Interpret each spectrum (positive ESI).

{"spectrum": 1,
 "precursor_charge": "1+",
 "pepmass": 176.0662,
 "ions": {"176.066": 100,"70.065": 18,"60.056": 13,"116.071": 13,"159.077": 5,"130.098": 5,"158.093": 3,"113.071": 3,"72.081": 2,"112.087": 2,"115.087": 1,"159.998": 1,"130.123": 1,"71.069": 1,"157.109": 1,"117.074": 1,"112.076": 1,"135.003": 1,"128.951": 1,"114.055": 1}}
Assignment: Best ion formula, uncertain: C5H10N3O4+. May be an in-source fragment. Confidence 0.66. Eluted at 0.4 min.
Assigned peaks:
- m/z 70.065 C4H8N+
- m/z 72.081 C4H10N+
- m/z 176.066 precursor

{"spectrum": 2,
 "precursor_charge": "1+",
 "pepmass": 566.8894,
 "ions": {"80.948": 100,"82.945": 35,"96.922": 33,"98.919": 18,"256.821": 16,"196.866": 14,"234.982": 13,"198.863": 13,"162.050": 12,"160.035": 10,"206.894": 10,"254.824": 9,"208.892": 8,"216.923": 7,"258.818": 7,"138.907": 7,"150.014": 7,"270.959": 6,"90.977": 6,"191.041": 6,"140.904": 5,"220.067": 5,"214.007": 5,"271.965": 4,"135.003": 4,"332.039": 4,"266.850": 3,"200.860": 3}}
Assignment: Reads as inorganic or metal-containing ion. Confidence 0.80. Eluted at 0.2 min.

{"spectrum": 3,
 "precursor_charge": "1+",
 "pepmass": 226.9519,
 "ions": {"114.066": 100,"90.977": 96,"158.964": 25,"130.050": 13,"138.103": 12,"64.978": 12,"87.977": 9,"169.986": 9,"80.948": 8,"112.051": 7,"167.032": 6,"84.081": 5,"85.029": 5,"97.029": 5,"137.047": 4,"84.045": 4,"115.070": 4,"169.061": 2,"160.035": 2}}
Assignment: Reads as inorganic or metal-containing ion. Confidence 0.80. Eluted at 0.3 min.

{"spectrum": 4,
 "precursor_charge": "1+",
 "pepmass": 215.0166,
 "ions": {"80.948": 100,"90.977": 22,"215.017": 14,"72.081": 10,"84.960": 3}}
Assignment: Reads as inorganic or metal-containing ion. Confidence 0.80. Eluted at 0.3 min.

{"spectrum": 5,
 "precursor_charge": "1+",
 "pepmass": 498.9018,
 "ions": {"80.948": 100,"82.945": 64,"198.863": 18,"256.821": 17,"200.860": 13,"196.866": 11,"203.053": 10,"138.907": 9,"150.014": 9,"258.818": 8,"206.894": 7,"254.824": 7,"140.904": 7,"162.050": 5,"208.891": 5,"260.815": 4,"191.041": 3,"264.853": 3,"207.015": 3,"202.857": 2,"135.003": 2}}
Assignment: Reads as inorganic or metal-containing ion. Confidence 0.80. Eluted at 0.2 min.

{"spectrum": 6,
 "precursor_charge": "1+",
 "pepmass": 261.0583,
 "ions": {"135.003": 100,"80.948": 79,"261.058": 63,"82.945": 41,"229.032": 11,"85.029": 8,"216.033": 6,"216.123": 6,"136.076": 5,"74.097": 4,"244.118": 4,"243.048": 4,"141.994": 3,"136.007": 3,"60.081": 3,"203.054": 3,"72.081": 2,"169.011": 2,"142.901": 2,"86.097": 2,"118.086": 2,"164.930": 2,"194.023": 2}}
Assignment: Best ion formula, uncertain: C8H14NaO8+. Some main peaks are unassigned, so the spectrum may be mixed. Eluted at 0.3 min.

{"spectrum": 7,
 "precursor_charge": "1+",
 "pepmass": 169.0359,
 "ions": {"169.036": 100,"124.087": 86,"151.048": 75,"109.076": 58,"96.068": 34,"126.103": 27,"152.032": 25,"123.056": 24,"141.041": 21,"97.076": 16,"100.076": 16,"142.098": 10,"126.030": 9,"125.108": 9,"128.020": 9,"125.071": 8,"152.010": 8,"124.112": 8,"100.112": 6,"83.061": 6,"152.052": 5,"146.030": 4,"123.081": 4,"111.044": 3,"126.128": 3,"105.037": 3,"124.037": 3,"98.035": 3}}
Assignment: Ion formula C5H5N4O3+; adduct and structure open. Some main peaks are unassigned, so the spectrum may be mixed. Eluted at 0.4 min.

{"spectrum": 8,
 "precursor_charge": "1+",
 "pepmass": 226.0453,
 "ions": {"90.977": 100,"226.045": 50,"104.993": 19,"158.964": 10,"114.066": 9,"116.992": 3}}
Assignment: Reads as inorganic or metal-containing ion. Confidence 0.80. Eluted at 0.4 min.

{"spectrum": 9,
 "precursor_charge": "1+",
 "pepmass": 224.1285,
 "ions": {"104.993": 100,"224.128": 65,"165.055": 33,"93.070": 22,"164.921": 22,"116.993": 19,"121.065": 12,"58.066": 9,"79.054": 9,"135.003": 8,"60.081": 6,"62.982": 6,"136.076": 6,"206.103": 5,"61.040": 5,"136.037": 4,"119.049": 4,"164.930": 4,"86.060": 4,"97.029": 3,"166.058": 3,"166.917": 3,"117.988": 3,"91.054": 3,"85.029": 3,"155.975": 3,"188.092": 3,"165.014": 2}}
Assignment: Best ion formula, uncertain: C12H18NO3+. Some main peaks are unassigned, so the spectrum may be mixed. Eluted at 0.3 min.

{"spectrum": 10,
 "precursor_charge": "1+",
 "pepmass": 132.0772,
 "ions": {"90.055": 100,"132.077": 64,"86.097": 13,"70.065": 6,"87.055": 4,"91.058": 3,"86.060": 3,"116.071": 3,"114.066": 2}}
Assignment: Likely Creatine, CN(CC(=O)O)C(=N)N (C4H9N3O2, [M+H]+). Likely class: Carboxylic acids and derivatives. Confidence 0.89. Eluted at 0.3 min.
Structure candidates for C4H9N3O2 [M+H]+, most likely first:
- Creatine, CN(CC(=O)O)C(=N)N (0.89)
- none of these (0.11)
Assigned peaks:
- m/z 90.055 C3H8NO2+ loss of CH2N2
- m/z 132.077 precursor

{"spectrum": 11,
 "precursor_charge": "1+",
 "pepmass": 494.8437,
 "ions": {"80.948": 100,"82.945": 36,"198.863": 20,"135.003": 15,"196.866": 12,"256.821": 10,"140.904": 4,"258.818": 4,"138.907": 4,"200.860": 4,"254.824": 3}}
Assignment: Reads as inorganic or metal-containing ion. Confidence 0.80. Eluted at 0.3 min.

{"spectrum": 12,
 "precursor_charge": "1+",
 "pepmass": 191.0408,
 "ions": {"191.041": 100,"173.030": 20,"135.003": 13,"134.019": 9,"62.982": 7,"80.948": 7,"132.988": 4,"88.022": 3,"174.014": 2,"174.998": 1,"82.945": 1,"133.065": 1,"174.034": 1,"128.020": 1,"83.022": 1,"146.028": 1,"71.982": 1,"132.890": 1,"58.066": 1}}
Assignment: Precursor loses NH3 to 174.014, H2O to 173.030. Eluted at 0.3 min.

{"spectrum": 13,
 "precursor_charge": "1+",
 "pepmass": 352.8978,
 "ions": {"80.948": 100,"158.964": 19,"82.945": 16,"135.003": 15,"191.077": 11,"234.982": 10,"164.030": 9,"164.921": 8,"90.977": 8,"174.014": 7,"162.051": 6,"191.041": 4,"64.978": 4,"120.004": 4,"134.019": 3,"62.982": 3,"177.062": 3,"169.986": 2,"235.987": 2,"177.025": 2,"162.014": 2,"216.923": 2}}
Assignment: Reads as salt cluster ion (C4H4O8ClNa6+). Confidence 0.95. Eluted at 0.3 min.

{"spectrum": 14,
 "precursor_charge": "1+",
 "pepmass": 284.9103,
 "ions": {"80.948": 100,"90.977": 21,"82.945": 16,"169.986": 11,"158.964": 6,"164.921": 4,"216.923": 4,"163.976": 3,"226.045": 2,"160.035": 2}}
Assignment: Reads as inorganic or metal-containing ion. Confidence 0.80. Eluted at 0.3 min.

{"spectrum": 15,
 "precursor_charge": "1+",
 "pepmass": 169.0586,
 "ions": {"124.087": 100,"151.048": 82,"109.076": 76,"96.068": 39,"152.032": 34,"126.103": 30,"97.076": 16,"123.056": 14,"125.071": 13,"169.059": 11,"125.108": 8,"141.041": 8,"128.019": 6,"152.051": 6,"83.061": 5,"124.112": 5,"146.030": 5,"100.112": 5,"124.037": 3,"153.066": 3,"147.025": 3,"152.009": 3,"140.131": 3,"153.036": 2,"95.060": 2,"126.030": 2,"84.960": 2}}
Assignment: Ion formula C5H10N2NaO3+; adduct and structure open. Eluted at 0.3 min.

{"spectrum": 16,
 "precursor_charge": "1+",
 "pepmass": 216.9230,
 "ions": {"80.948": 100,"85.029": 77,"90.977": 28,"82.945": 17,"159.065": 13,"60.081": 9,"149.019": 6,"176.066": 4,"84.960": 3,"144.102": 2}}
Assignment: Reads as salt cluster ion (C2H2O4ClNa4+). Confidence 0.97. Eluted at 0.4 min.

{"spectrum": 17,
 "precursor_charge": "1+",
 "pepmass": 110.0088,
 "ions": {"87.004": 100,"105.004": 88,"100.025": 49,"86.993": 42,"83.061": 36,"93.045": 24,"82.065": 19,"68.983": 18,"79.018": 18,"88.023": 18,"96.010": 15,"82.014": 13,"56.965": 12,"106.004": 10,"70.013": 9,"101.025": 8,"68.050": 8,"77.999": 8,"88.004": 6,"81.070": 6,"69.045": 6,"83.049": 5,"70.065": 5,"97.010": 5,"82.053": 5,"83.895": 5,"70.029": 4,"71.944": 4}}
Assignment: Reads as magnesium adduct ion (MgC3H4NO2+). Confidence 0.94. Eluted at 0.3 min.

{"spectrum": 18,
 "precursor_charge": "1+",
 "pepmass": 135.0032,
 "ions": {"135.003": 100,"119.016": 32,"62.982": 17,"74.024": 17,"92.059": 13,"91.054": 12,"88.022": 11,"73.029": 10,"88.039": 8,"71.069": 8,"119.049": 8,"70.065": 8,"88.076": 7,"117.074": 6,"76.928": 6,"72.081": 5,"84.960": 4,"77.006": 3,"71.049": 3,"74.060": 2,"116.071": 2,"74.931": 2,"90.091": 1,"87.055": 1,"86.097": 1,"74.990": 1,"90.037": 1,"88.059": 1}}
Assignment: No confident match or formula. Eluted at 0.3 min.

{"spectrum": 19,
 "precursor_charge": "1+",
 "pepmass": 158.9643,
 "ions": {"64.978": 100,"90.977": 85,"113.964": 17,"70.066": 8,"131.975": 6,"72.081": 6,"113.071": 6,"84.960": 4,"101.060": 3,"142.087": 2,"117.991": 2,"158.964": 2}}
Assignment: Reads as inorganic or metal-containing ion. A better scan would help confirm this. Confidence 0.77. Eluted at 0.3 min.

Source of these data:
Species: Homo sapiens
Instrument: Q Exactive
Material: serum
Project: U19 T1000 Serum Untargeted Metabolomics
